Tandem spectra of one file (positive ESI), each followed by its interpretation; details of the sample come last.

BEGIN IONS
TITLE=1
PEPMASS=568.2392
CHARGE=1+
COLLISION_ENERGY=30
137.0598 50 C8H9O2+
167.0702 25 C9H11O3+
173.0600 26 C11H9O2+
175.0756 87 C11H11O2+
187.0756 28 C12H11O2+
205.0862 100 C12H13O3+
214.1685 9
217.0866 30 C13H13O3+
235.0970 55 C13H15O4+
247.0976 11 C14H15O4+
265.1075 40 C14H17O5+
300.1001 9
353.1375 18
371.1493 35 C21H23O6+
END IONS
[M+NH4]+ of C27H34O12; a weak lead is Isoeucommin A, COc1cc(C2OCC3C(c4cc(OC)c(O)c(OC)c4)OCC23)ccc1OC1OC(CO)C(O)C(O)C1O or something close to it. Likely class: Lignan glycosides. Estimated probability 0.52. RT 181 s.
Candidates for C27H34O12 [M+NH4]+, with the chance of each: Isoeucommin A, COc1cc(C2OCC3C(c4cc(OC)c(O)c(OC)c4)OCC23)ccc1OC1OC(CO)C(O)C(O)C1O: 26% | Eucommin A, COc1cc(C2OCC3C(c4cc(OC)c(OC5OC(CO)C(O)C(O)C5O)c(OC)c4)OCC23)ccc1O: 11% | something else: 63%

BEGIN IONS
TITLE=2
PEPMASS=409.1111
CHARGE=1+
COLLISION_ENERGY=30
185.0423 43 C6H10NaO5+
247.0580 35 C11H12NaO5+
409.1113 100 C17H22NaO10+ (precursor)
END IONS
[M+Na]+ of C17H22O10; a weak lead is Sinapic acid O-glucoside, COc1cc(C=CC(=O)O)cc(OC)c1OC1OC(CO)C(O)C(O)C1O or something close to it. Estimated probability 0.50. RT 182 s.

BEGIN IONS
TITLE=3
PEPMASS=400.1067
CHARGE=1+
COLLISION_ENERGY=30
145.0523 5
146.0603 3
162.0552 3
164.0166 8 C8H6NOS+
176.0708 100 C10H10NO2+
204.0658 29 C11H10NO3+
222.0762 9 C11H12NO4+
238.0537 5 C11H12NO3S+
END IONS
Tentative composition C17H22NO8S+. Estimated probability 0.51. RT 182 s.

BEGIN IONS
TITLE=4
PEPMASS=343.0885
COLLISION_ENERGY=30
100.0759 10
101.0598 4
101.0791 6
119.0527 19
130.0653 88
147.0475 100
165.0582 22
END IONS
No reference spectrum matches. No confident formula. Fragments with one fitting formula: 130.0653 C9H8N+, 100.0759 C5H10NO+. Often a marker: 130.0653 (indole methylene); isomers are possible. RT 182 s.

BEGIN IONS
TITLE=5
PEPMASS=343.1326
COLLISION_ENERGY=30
100.0758 23 C5H10NO+
101.0792 13
119.0527 14 C5H11OS+
130.0653 100 C9H8N+
131.0526 5 C6H11OS+
132.0566 3
147.0475 58 C6H11O2S+
165.0582 16 C6H13O3S+
END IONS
Ion C15H23N2O5S+, likely [M+NH4]+ of C15H19NO5S; structure open. Estimated probability 0.77. The spectrum may be mixed. RT 184 s.
Candidates for C15H19NO5S [M+NH4]+, with the chance of each: OCC1OC(SCc2c[nH]c3ccccc23)C(O)C(O)C1O (in silico): 19% | something else: 81%

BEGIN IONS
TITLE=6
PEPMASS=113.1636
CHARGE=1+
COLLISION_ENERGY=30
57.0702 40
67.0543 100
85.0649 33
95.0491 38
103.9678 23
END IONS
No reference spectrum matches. No confident formula. RT 185 s.

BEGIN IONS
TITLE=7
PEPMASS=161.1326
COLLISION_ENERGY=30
55.0546 6 C4H7+
105.0700 9 C8H9+ (loss of C4H8)
117.0576 5
118.0608 22
119.0857 100 C9H11+ (loss of C3H6)
129.0531 17
130.0607 6
133.1013 14 C10H13+ (loss of C2H4)
145.0524 7
146.0558 65
147.0636 7
161.1326 31 C12H17+ (precursor)
END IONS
Tentative composition C12H17+. Estimated probability 0.51. The spectrum may be mixed. RT 185 s.

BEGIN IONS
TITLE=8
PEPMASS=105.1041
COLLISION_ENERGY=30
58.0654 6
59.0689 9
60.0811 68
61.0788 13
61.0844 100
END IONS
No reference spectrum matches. No confident formula. Fragments with one fitting formula: 60.0811 C3H10N+, 58.0654 C3H8N+. The spectrum may be mixed. RT 185 s.

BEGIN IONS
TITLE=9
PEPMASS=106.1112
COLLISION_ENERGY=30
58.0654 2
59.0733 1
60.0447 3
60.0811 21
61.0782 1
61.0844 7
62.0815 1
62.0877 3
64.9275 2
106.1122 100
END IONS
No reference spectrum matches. No confident formula. Fragments with one fitting formula: 60.0811 C3H10N+. RT 186 s.

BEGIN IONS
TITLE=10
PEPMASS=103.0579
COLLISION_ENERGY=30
55.0546 4 C4H7+ (loss of CH4S)
61.0109 66 C2H5S+ (loss of C3H6)
103.0577 100 C5H11S+ (precursor)
END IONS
Tentative composition C5H11S+. Estimated probability 0.66. RT 190 s.

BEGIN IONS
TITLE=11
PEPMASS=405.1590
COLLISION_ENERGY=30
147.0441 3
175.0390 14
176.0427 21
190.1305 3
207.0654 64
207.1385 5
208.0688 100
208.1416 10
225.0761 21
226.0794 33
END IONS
The ion is C17H26NO10+. The selected precursor is its M+1 isotope peak. RT 191 s.

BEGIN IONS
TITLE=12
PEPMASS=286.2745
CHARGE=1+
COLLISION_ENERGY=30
56.0499 7 C3H6N+
67.0544 4
69.0700 4 C5H9+
81.0700 5 C6H9+
83.0857 4
95.0858 4 C7H11+
238.2532 14 C16H32N+ (loss of CH4O2)
250.2532 9 C17H32N+ (loss of 2 H2O)
268.2638 100 C17H34NO+ (loss of H2O)
END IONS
Ion C17H36NO2+, likely [M+H]+ of C17H35NO2; structure open. Estimated probability 0.99. RT 192 s.

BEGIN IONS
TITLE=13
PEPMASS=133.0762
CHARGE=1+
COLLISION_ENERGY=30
87.0633 2
105.0699 1
106.0653 17 C7H8N+ (loss of HCN)
133.0762 100 C8H9N2+ (precursor)
END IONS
Ion C8H9N2+, likely [M+H]+ of C8H8N2; structure open. Estimated probability 0.84. RT 193 s.

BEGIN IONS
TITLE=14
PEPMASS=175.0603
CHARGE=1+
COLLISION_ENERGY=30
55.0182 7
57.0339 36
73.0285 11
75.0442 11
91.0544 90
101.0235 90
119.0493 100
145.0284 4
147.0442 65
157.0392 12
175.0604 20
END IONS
The ion is C7H11O5+. RT 193 s.

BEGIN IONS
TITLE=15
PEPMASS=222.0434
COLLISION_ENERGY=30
59.0607 100
69.0337 56 C4H5O+
72.0445 9 C3H6NO+
81.0336 18 C5H5O+
85.0286 64 C4H5O2+
97.0286 64 C5H5O2+
98.0600 8 C5H8NO+
99.0442 18 C5H7O2+
102.0010 23 C3H4NOS+
109.0285 8 C6H5O2+
127.0391 39 C6H7O3+ (loss of CH5NO2S)
145.0497 61 C6H9O4+ (loss of CH3NOS)
204.0325 15 C7H10NO4S+ (loss of H2O)
222.0434 75 C7H12NO5S+ (precursor)
END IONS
Tentative composition C7H12NO5S+. Estimated probability 0.77. RT 194 s.

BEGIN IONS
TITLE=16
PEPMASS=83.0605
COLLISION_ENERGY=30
55.0546 4
56.0499 6 C3H6N+ (loss of HCN)
83.0605 100 C4H7N2+ (precursor)
END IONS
Ion C4H7N2+, likely [M+H]+ of C4H6N2; structure open. Estimated probability 0.93. RT 194 s.
Candidates for C4H6N2 [M+H]+, with the chance of each: Fomepizole, Cc1cn[nH]c1: 9% | 4-methylimidazole, Cc1cnc[nH]1: 5% | N-methylpyrazole, Cn1cccn1: 4% | 5-methyl-1H-pyrazole, Cc1ccn[nH]1: 3% | 1-Methylimidazole, Cn1ccnc1: 3% | something else: 76%

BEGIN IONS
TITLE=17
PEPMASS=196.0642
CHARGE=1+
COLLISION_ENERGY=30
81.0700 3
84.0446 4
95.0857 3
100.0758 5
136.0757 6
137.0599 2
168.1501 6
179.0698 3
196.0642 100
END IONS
Tentative composition C6H14NO4S+. The spectrum may be mixed. RT 195 s.

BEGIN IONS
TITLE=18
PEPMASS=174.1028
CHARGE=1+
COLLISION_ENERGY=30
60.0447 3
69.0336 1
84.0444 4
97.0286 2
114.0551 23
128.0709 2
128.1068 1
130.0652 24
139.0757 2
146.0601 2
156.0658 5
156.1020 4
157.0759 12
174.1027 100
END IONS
Ion C10H12N3+, likely [M+H]+ of C10H11N3; structure open. RT 197 s.

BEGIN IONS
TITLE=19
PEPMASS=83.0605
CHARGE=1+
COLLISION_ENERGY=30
55.0546 4
56.0499 5 C3H6N+ (loss of HCN)
83.0605 100 C4H7N2+ (precursor)
END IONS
Ion C4H7N2+, likely [M+H]+ of C4H6N2; structure open. Estimated probability 0.93. RT 198 s.
Candidates for C4H6N2 [M+H]+, with the chance of each: Fomepizole, Cc1cn[nH]c1: 9% | 4-methylimidazole, Cc1cnc[nH]1: 5% | N-methylpyrazole, Cn1cccn1: 4% | 5-methyl-1H-pyrazole, Cc1ccn[nH]1: 3% | 1-Methylimidazole, Cn1ccnc1: 3% | something else: 76%

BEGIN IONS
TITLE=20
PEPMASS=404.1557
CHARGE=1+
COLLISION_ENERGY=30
147.0441 3
175.0392 21 C10H7O3+
207.0654 100 C11H11O4+
225.0759 36 C11H13O5+
END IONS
[M+NH4]+ of C17H22O10; a weak lead is Sinapic acid O-glucoside, COc1cc(C=CC(=O)O)cc(OC)c1OC1OC(CO)C(O)C(O)C1O or something close to it. Estimated probability 0.52. RT 200 s.
Candidates for C17H22O10 [M+NH4]+, with the chance of each: Sinapic acid O-glucoside, COc1cc(C=CC(=O)O)cc(OC)c1OC1OC(CO)C(O)C(O)C1O: 38% | Sinapoylhexoside, COc1cc(C=CC(=O)OC2OC(CO)C(O)C(O)C2O)cc(OC)c1O: 38% | something else: 24%

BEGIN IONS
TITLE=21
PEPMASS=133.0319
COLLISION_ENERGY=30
69.0336 100 C4H5O+ (loss of CH4OS)
105.0370 22 C4H9OS+ (loss of CO)
133.0318 17 C5H9O2S+ (precursor)
END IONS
Tentative composition C5H9O2S+. Estimated probability 0.81. RT 200 s.
Candidates for C5H8O2S [M+H]+, with the chance of each: methylsulfanyl 2-methylprop-2-enoate, C=C(C)C(=O)OSC: 37% | something else: 63%

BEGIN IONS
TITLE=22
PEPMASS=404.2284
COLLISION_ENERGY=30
175.0392 18 C10H7O3+
207.0654 100 C11H11O4+
225.0759 34
END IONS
Ion C19H34NO8+, likely [M+NH4]+ of C19H30O8; structure open. This scan alone may not settle the call. Estimated probability 0.87. The spectrum may be mixed. RT 200 s.

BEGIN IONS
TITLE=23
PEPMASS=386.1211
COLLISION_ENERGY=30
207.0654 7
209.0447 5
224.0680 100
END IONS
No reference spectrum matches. Formula candidates: C13H25NO10P+, score 0.59; C18H21NNaO7+, score 0.31. Under C13H25NO10P+: fragments: 224.0680 C7H15NO5P+, 209.0447 C10H9O5+, 207.0654 C11H11O4+. Precursor loses C6H10O5 to 224.0680. RT 201 s.

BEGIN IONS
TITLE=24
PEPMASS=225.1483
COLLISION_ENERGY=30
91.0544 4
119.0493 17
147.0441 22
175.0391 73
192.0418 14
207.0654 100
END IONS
The ion is C13H21O3+. This scan alone may not settle the call. Some main peaks are unassigned, so the spectrum may be mixed. The spectrum may be mixed. RT 201 s.

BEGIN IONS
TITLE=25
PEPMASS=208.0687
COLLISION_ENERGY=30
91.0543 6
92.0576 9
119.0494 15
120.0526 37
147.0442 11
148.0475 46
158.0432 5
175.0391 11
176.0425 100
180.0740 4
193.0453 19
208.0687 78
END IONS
The ion is C11H11O4+. The selected precursor is its M+1 isotope peak. RT 202 s.

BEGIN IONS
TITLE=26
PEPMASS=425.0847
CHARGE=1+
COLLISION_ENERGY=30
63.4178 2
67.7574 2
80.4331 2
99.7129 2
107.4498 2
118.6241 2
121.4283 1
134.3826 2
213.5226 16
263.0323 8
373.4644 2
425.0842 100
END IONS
The ion is C17H22KO10+. Another ion of the same compound would help confirm this. RT 202 s.

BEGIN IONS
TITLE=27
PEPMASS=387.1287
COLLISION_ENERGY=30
95.0857 24 C7H11+
119.0491 7 C8H7O+
123.0805 14 C8H11O+
135.1169 16 C10H15+
147.0444 7 C9H7O2+
149.0963 20 C10H13O+
161.1327 13 C12H17+
175.0392 32 C10H7O3+
189.1277 14 C13H17O+
207.0655 100 C11H11O4+
207.1380 29 C13H19O2+
224.0681 49 C11H12O5+•
225.0719 100
225.1483 10 C13H21O3+
END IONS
The ion is C17H23O10+. Estimated probability 1.00. RT 203 s.

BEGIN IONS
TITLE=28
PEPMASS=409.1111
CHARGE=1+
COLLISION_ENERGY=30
185.0423 36 C6H10NaO5+
203.0530 1
247.0580 27 C11H12NaO5+
409.1109 100 C17H22NaO10+ (precursor)
END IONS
[M+Na]+ of C17H22O10; a weak lead is Sinapoylhexoside, COc1cc(C=CC(=O)OC2OC(CO)C(O)C(O)C2O)cc(OC)c1O or something close to it. Estimated probability 0.64. RT 203 s.
Candidates for C17H22O10 [M+Na]+, with the chance of each: Sinapoylhexoside, COc1cc(C=CC(=O)OC2OC(CO)C(O)C(O)C2O)cc(OC)c1O: 13% | Sinapic acid O-glucoside, COc1cc(C=CC(=O)O)cc(OC)c1OC1OC(CO)C(O)C(O)C1O: 7% | something else: 80%

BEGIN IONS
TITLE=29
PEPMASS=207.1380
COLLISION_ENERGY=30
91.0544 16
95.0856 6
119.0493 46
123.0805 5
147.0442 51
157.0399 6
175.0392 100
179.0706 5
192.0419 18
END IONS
Tentative composition C13H19O2+. May be an in-source fragment. Some main peaks are unassigned, so the spectrum may be mixed. The spectrum may be mixed. RT 203 s.

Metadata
Sample origin: Arabidopsis thaliana
MS platform: Thermo Q Exactive HF hybrid Orbitrap
Material: plant tissue
Method: HILIC amide, positive mode
Project: Arabidopsis Nit1 knockout metabolomics
